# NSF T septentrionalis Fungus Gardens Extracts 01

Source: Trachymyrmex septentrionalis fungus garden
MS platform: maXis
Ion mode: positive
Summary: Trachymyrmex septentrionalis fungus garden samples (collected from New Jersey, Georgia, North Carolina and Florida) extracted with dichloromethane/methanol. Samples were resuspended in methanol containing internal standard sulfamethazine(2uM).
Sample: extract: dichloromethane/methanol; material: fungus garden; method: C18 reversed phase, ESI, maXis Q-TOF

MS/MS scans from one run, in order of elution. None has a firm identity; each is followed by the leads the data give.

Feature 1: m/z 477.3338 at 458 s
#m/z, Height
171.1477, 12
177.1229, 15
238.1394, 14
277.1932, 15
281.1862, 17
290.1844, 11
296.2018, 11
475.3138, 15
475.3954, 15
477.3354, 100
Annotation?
Best ion formula, uncertain: C30H46NaO3+. This ion alone may not settle the call.

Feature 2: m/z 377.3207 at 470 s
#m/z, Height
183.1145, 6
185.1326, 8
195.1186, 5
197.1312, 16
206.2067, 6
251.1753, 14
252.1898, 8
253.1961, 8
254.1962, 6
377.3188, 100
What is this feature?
Best ion formula, uncertain: C28H41+. This ion alone may not settle the call.

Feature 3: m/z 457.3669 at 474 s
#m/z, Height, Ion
173.1317, 26, C13H17+
189.1636, 85, C14H21+
191.1794, 71, C14H23+
203.1803, 100, 
205.1953, 34, C15H25+
231.2107, 41, C17H27+
297.2559, 36, 
315.2686, 42, C22H35O+ loss of C8H14O2
411.3607, 89, C29H47O+ loss of CH2O2
412.3602, 35, 
What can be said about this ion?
C30H49O3+; most likely C30H48O3 as [M+H]+. No structure assigned.

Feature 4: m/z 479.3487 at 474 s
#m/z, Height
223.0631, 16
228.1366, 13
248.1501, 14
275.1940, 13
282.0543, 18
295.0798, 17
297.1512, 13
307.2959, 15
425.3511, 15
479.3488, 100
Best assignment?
Composition C30H48NaO3+; not identified further. This ion alone may not settle the call.

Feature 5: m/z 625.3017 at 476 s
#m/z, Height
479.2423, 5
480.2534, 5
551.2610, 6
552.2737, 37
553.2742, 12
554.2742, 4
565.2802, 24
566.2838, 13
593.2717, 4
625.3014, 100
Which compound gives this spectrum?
Precursor loses C2H4O2 to 565.2802, C6H10O4 to 479.2423.

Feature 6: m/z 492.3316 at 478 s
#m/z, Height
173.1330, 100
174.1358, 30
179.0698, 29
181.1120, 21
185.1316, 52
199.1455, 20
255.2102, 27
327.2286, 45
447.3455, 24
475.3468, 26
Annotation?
Composition C28H46NO6+; not identified further.

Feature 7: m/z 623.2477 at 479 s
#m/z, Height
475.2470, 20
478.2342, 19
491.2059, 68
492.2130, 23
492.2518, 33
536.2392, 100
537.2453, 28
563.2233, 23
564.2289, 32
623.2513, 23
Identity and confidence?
Precursor loses C5H8O4 to 491.2059.

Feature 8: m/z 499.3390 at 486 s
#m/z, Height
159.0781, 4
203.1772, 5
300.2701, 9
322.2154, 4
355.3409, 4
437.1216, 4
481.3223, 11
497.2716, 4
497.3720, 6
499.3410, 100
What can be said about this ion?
Best ion formula, uncertain: C29H48NaO5+.

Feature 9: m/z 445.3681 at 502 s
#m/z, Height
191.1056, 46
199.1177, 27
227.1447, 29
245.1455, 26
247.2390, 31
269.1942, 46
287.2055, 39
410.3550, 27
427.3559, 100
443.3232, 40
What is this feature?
Composition C29H49O3+; not identified further. Some main peaks are unassigned, so the spectrum may be mixed.

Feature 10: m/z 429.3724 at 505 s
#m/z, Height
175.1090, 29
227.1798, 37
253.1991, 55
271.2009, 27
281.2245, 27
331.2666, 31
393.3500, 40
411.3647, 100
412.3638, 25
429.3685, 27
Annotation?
Best ion formula, uncertain: C29H49O2+. Some main peaks are unassigned, so the spectrum may be mixed.

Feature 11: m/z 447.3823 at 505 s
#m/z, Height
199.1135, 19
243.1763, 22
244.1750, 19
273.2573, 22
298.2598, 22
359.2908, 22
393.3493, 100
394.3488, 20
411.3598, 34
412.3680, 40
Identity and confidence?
Best ion formula, uncertain: C29H51O3+. Some main peaks are unassigned, so the spectrum may be mixed.

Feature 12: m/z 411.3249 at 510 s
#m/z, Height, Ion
173.0963, 68, C12H13O+
174.0987, 12, 
175.1125, 34, C12H15O+
191.1069, 100, C12H15O2+
192.1079, 9, 
213.1264, 11, C15H17O+ loss of C13H26O
215.1416, 11, 
241.1594, 9, C17H21O+ loss of C11H22O
323.2316, 9, 
393.3127, 24, 
Best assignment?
Best ion formula, uncertain: C28H43O2+. This ion alone may not settle the call.

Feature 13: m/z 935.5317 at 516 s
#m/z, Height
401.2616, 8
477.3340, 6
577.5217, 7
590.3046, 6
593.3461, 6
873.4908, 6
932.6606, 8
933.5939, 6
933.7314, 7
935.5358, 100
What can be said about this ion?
Best ion formula, uncertain: C48H80NaO16+. This ion alone may not settle the call.

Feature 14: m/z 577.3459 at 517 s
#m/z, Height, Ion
232.1334, 3, C14H18NO2+
233.1306, 1, 
251.1228, 2, C9H19N2O6+
303.2121, 1, 
317.1823, 1, C16H26N2NaO3+
349.2110, 6, 
365.1923, 2, 
463.2765, 12, C23H40N2NaO6+ loss of C6H10O2
464.2850, 2, C23H41N2NaO6+•
577.3473, 100, C29H50N2NaO8+ (precursor)
Best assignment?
Best ion formula, uncertain: C29H50N2NaO8+.

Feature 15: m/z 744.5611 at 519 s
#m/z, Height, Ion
254.2500, 25, 
257.2250, 75, C19H29+
272.2588, 94, C16H34NO2+
274.2521, 82, C19H32N+
275.2382, 86, 
280.2625, 29, C18H34NO+
292.2618, 100, C19H34NO+
528.4805, 32, 
546.4835, 64, 
547.4889, 28, 
Best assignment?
Likely the lipid HexCer 35:2;O4 (C41H77NO10, [M+H]+).

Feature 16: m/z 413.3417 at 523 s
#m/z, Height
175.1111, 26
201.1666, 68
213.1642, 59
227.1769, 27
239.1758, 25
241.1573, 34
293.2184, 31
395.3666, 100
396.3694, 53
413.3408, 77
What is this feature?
Best ion formula, uncertain: C28H45O2+. Some main peaks are unassigned, so the spectrum may be mixed.

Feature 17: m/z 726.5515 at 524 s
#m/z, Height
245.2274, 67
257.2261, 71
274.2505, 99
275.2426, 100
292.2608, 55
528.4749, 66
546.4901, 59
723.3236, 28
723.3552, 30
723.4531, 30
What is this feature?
Composition C41H76NO9+; not identified further.

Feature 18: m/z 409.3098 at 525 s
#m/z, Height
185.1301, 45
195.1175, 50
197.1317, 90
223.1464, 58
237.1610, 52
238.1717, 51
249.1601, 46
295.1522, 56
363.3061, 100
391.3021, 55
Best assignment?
Best ion formula, uncertain: C28H41O2+.

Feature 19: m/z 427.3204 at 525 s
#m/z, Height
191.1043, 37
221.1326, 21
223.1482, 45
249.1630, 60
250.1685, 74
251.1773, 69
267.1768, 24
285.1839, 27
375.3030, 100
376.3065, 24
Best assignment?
Best ion formula, uncertain: C28H43O3+.

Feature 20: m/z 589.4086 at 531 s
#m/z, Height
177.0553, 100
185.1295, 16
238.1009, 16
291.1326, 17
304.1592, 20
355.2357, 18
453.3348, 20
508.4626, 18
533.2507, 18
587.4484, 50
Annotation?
Best ion formula, uncertain: C35H57O7+. Some main peaks are unassigned, so the spectrum may be mixed.

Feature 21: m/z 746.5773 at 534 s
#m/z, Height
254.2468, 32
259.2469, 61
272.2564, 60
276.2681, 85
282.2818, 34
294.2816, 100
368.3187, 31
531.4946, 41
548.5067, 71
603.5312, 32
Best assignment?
Best ion formula, uncertain: C41H80NO10+. A better scan would help confirm this.

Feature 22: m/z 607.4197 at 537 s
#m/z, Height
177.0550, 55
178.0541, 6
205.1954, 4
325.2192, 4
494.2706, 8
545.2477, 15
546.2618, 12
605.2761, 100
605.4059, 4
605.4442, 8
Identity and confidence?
C35H59O8+; most likely C35H58O8 as [M+H]+. No structure assigned. Some main peaks are unassigned, so the spectrum may be mixed.

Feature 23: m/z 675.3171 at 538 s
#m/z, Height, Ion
275.1299, 1, 
375.1171, 2, 
376.1149, 1, 
517.2584, 1, 
592.2687, 2, C37H38NO6+ loss of C3H5N3
593.2706, 2, 
615.2950, 17, C38H39N4O4+ loss of C2H4O2
616.2945, 5, C39H40N2O5+•
617.3010, 2, 
675.3163, 100, C40H43N4O6+ (precursor)
Best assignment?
Best ion formula, uncertain: C40H43N4O6+.

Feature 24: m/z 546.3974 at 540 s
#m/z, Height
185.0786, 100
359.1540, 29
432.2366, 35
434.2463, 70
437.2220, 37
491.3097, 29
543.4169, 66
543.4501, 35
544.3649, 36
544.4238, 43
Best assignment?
Best ion formula, uncertain: C29H56NO8+. This ion alone may not settle the call. Some main peaks are unassigned, so the spectrum may be mixed.

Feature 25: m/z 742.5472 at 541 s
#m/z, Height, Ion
257.2249, 49, C19H29+
274.2526, 90, C19H32N+
275.2394, 50, 
278.2500, 65, 
290.2466, 100, C19H32NO+
291.2325, 28, C19H31O2+
291.2474, 32, 
308.2584, 29, C19H34NO2+
544.4678, 45, 
562.4821, 35, C35H64NO4+ loss of C6H12O6
Annotation?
Likely the lipid HexCer 35:3;O4 (C41H75NO10, [M+H]+).

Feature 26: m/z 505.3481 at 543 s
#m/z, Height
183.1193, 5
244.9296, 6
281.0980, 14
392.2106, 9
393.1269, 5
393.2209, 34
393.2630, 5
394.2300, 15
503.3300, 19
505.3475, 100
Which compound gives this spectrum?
Ranked ion formulas (unconfirmed): C25H49N2O8+ 0.13.

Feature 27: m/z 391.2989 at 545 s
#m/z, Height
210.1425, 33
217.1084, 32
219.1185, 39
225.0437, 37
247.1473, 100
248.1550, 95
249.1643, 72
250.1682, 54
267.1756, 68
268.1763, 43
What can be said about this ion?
Best ion formula, uncertain: C28H39O+.

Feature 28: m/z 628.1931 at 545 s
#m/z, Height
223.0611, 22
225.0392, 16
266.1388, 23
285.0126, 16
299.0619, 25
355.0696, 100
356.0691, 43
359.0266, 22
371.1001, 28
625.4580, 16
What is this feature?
Likely siloxane background ion.

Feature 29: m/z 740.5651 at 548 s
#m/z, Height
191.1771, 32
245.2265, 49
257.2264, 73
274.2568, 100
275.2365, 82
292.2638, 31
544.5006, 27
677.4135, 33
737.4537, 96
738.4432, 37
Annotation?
Best ion formula, uncertain: C42H78NO9+.

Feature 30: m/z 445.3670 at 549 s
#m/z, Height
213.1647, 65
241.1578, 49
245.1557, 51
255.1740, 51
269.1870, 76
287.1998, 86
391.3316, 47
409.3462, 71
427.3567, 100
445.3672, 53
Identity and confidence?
Composition C29H49O3+; not identified further.

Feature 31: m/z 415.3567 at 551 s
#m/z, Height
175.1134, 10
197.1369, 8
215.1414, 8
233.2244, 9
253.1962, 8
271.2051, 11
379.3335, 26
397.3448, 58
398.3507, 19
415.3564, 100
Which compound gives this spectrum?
Best ion formula, uncertain: C28H47O2+. A better scan would help confirm this.

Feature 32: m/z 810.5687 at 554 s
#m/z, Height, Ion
201.0380, 69, 
203.0532, 30, C6H12NaO6+
348.2862, 40, C20H39NNaO2+
418.3289, 37, C24H45NNaO3+
419.3289, 27, 
432.3431, 33, C25H47NNaO3+
582.3626, 38, C29H53NNaO9+
610.3911, 38, C31H57NNaO9+
792.5587, 34, C43H79NNaO10+ loss of H2O
810.5686, 100, C43H81NNaO11+ (precursor)
Which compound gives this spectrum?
Best ion formula, uncertain: C43H81NNaO11+.

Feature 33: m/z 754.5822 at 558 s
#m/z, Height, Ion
245.2265, 43, C18H29+
257.2254, 62, C19H29+
258.2275, 15, 
274.2537, 100, C19H32N+
275.2371, 73, C19H31O+
276.2384, 14, 
292.2648, 36, 
300.2876, 28, 
556.5093, 39, C37H66NO2+ loss of C6H14O7
557.5067, 15, C41H65+ loss of C2H15NO9
Which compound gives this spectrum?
C43H80NO9+; most likely C43H79NO9 as [M+H]+. No structure assigned.

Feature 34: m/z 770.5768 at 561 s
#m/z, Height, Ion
259.2402, 22, 
262.2522, 23, C18H32N+
274.2217, 30, 
276.2832, 22, 
290.2451, 100, 
300.2882, 51, C18H38NO2+
402.3376, 31, C26H44NO2+
420.3418, 56, 
438.3568, 32, C26H48NO4+
572.4991, 26, 
Which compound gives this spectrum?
Best ion formula, uncertain: C43H80NO10+.
